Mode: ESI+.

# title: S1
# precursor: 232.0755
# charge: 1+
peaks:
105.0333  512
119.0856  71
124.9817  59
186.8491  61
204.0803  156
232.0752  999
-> Ion formula C16H10NO+; adduct and structure open. Estimated probability 0.97. Retention time: 7.9 min.
Peaks:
- 105.0333 = C7H5O+
- 204.0803 = C15H10N+
- 232.0752 = C16H10NO+ precursor
Chance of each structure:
- 0.30 Benzoxiquine, O=C(Oc1cccc2cccnc12)c1ccccc1 as [M+H-H2O]+
- 0.09 2-(3-oxo-3-phenylprop-1-ynyl)benzonitrile, N#Cc1ccccc1C#CC(=O)c1ccccc1 as [M+H]+
- 0.06 4-(3-oxo-3-phenylprop-1-ynyl)benzonitrile, N#Cc1ccc(C#CC(=O)c2ccccc2)cc1 as [M+H]+
- 0.55 other

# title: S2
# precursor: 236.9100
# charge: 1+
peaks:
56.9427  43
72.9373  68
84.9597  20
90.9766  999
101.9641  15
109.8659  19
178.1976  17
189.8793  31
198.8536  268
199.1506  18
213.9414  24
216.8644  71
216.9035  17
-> Reads as inorganic or metal-containing ion. Estimated probability 0.65. Retention time: 11.9 min.

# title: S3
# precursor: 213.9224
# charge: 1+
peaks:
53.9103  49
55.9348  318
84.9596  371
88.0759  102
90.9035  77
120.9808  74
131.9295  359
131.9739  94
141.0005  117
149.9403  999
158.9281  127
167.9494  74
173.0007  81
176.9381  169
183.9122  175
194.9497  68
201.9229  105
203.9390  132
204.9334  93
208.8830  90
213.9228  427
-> Reads as inorganic or metal-containing ion. Estimated probability 0.80. Retention time: 12.2 min.

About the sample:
Sample origin: Rattus
Instrument: Q Exactive
Preparation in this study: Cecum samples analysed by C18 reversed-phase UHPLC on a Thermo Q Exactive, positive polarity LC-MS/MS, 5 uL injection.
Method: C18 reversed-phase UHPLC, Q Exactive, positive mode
Material: cecum
Study: SEED - Rat Cecum
Keywords: SEED, CMI, rat, cecum
